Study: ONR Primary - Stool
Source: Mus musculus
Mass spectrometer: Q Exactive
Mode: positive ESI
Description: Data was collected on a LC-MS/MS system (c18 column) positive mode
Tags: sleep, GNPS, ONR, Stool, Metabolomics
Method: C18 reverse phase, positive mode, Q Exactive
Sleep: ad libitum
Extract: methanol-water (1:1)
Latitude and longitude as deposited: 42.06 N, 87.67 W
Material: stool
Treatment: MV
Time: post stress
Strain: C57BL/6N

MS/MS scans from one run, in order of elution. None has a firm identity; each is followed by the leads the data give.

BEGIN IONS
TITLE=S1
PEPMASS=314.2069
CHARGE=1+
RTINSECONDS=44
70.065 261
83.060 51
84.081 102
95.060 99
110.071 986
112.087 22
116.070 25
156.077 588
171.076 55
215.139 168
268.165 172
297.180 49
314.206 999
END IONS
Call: C15H28N3O4+; most likely C15H27N3O4 as [M+H]+. No structure assigned. A better scan would help confirm this. Confidence 0.76.
Peaks: 70.065: C4H8N+; 83.060: C4H7N2+; 84.081: C5H10N+; 95.060: C5H7N2+; 110.071: C5H8N3+; 156.077: C6H10N3O2+; 171.076: C7H11N2O3+; 215.139: C10H19N2O3+; 268.165: C13H22N3O3+; 297.180: C15H25N2O4+; 314.206: C15H28N3O4+ (precursor)

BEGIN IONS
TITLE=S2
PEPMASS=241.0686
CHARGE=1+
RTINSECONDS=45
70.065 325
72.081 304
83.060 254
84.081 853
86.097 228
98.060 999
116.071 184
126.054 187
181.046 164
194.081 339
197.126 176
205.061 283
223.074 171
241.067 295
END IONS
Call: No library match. Formula: undetermined. Small ions: 98.060 C5H8NO+, 83.060 C4H7N2+, 70.065 C4H8N+. Often a marker: 70.065 (proline immonium); isomers are possible.

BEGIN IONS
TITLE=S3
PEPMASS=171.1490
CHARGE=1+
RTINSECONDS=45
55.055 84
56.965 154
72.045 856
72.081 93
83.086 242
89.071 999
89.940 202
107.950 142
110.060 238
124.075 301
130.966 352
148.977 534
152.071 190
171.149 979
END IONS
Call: [M+H]+ of C9H18N2O; best candidate, uncertain: 3-Cyclohexyl-1,1-dimethylurea, CN(C)C(=O)NC1CCCCC1.

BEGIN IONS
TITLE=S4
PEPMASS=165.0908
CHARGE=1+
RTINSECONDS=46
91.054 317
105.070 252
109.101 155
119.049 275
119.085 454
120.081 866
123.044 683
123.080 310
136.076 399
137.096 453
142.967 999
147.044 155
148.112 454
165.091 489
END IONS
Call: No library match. Formula: undetermined. Mass differences fit CO to 137.096, C2H2O to 123.080, C3H6 to 123.044, CH2O2 to 119.085. Small ions: 137.096 C9H13O+, 136.076 C8H10NO+, 123.080 C8H11O+, 123.044 C7H7O2+, 120.081 C8H10N+, 119.085 C9H11+, 109.101 C8H13+, 105.070 C8H9+, 91.054 C7H7+. Often a marker: 136.076 (tyrosine immonium), 120.081 (phenylalanine immonium), 91.054 (benzyl or tropylium); isomers are possible.

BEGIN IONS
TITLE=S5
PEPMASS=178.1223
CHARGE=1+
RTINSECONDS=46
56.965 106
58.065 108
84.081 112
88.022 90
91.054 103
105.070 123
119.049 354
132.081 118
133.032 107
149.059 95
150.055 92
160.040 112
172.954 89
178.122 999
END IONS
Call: C11H16NO+; most likely C11H15NO as [M+H]+. No structure assigned. Confidence 0.90.
Ranked candidates for C11H17NO2 [M+H-H2O]+: Deterenol, CC(C)NCC(O)c1ccc(O)cc1 10%; none of these 90%
Peaks: 58.065: C3H8N+; 84.081: C5H10N+; 91.054: C7H7+; 105.070: C8H9+; 119.049: C8H7O+; 132.081: C9H10N+; 178.122: C11H16NO+ (precursor)

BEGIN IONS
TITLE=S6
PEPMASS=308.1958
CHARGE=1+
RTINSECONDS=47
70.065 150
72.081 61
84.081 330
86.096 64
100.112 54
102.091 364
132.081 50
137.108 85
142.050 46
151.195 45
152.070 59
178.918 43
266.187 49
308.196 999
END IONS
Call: C16H26N3O3+; most likely C16H25N3O3 as [M+H]+. No structure assigned. A better scan would help confirm this. Confidence 0.72.
Peaks: 70.065: C4H8N+; 72.081: C4H10N+; 84.081: C5H10N+; 86.096: C5H12N+; 100.112: C6H14N+; 102.091: C5H12NO+; 132.081: C9H10N+; 137.108: C8H13N2+; 142.050: C6H8NO3+; 152.070: C8H10NO2+; 308.196: C16H26N3O3+ (precursor)

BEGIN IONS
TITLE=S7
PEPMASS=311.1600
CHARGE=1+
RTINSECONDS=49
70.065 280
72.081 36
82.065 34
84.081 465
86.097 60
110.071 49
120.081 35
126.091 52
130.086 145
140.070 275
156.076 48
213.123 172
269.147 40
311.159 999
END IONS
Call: Ion formula probably C15H23N2O5+. Confidence 0.72.
Peaks: 70.065: C4H8N+; 72.081: C4H10N+; 82.065: C5H8N+; 84.081: C5H10N+; 86.097: C5H12N+; 120.081: C8H10N+; 126.091: C7H12NO+; 130.086: C6H12NO2+; 140.070: C7H10NO2+; 213.123: C10H17N2O3+; 311.159: C15H23N2O5+ (precursor)

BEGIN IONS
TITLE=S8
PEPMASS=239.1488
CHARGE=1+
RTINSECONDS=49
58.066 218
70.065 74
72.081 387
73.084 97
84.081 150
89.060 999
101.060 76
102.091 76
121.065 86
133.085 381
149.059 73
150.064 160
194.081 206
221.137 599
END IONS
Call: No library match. Formula: undetermined. Small ions: 133.085 C6H13O3+, 102.091 C5H12NO+, 89.060 C4H9O2+, 84.081 C5H10N+, 72.081 C4H10N+, 70.065 C4H8N+, 58.066 C3H8N+. Often a marker: 133.085 (polyethylene glycol unit), 89.060 (polyethylene glycol unit), 84.081 (lysine or pipecolate immonium); isomers are possible.
